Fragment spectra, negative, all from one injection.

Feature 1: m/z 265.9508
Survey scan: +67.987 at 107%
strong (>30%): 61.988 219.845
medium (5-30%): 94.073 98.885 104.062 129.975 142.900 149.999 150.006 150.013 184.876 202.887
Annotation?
Likely salt cluster ion: C3H3NO9Na3-. Estimated probability 0.97. Eluted at 6.2 min. Energy setting: 35.

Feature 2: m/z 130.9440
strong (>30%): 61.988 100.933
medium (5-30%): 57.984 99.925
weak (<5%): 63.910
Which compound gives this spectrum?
Reads as inorganic or metal-containing ion. Estimated probability 0.80. The spectrum may be mixed. Eluted at 6.2 min. Energy setting: 35.

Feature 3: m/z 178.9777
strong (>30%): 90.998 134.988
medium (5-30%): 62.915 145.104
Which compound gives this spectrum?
Reads as inorganic or metal-containing ion. A better scan would help confirm this. Estimated probability 0.78. Eluted at 6.2 min. Energy setting: 35.

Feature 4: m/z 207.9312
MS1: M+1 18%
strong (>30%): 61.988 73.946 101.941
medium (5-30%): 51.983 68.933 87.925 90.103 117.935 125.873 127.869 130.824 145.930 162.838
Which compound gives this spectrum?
Reads as inorganic or metal-containing ion. Estimated probability 0.80. Eluted at 6.2 min. Energy setting: 35.

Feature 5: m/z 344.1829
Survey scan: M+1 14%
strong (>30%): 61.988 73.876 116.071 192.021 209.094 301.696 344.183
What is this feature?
Ion formula C15H26N3O6-; adduct and structure open. A better scan would help confirm this. Estimated probability 0.98. Eluted at 6.2 min. Energy setting: 35.
Peak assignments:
  344.183 = C15H26N3O6- (precursor)
  116.071 = C5H10NO2-

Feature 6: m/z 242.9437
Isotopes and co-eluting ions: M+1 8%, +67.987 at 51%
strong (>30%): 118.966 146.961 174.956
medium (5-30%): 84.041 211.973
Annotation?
Reads as inorganic or metal-containing ion. A better scan would help confirm this. Estimated probability 0.78. Eluted at 6.2 min. Energy setting: 35.

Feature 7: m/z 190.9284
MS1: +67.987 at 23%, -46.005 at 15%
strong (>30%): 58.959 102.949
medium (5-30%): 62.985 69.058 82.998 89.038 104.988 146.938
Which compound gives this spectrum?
Reads as inorganic or metal-containing ion. Estimated probability 0.80. Eluted at 6.2 min. Energy setting: 35.

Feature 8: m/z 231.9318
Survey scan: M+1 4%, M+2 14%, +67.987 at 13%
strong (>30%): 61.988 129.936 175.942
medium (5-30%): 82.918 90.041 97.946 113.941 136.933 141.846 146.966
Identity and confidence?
Reads as inorganic or metal-containing ion. Estimated probability 0.80. Eluted at 6.2 min. Energy setting: 35.

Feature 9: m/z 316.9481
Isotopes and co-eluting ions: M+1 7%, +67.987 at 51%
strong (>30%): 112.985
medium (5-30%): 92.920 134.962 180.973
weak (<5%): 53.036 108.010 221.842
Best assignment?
Reads as inorganic or metal-containing ion. Estimated probability 0.80. Eluted at 6.2 min. Energy setting: 35.

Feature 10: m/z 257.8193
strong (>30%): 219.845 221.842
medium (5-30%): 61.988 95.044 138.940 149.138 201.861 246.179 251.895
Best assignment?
Reads as inorganic or metal-containing ion. Estimated probability 0.80. Eluted at 6.2 min. Energy setting: 35.

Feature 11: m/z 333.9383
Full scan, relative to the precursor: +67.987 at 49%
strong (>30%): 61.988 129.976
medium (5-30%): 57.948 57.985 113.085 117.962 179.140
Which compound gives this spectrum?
Likely salt cluster ion: C4NO7F6Na2-. A better scan would help confirm this. Estimated probability 0.95. Eluted at 6.2 min. Energy setting: 35.

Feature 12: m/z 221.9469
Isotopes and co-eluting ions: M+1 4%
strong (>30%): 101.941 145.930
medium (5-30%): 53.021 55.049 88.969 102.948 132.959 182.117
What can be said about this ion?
Reads as inorganic or metal-containing ion. Estimated probability 0.80. Eluted at 6.2 min. Energy setting: 35.

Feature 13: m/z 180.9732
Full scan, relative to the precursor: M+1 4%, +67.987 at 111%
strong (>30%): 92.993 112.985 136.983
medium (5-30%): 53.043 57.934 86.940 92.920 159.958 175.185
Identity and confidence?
[M-H+HCOONa]- of C2HF3O2, probably Trifluoroacetic acid, O=C(O)C(F)(F)F. This ion alone may not settle the call. Estimated probability 0.73. Eluted at 6.2 min. Energy setting: 35.
Peak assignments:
  136.983 = C2HF3NaO2-
  112.985 = C2F3O2-

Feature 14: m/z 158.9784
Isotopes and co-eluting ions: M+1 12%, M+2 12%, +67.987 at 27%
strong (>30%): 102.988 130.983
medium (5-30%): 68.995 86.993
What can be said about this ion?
Likely magnesium adduct ion: MgC3H3O6-. Estimated probability 0.86. Eluted at 6.2 min. Energy setting: 35.

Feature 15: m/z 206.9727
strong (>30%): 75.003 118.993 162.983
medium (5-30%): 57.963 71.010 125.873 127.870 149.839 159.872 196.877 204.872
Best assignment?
Reads as inorganic or metal-containing ion. A better scan would help confirm this. Estimated probability 0.78. Eluted at 6.2 min. Energy setting: 35.

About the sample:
Organism: Vibrio cholerae
Instrument: Thermo Fusion Orbitrap
Material: bacterial cells
Strain: N16961 background
Method: rp neg
Run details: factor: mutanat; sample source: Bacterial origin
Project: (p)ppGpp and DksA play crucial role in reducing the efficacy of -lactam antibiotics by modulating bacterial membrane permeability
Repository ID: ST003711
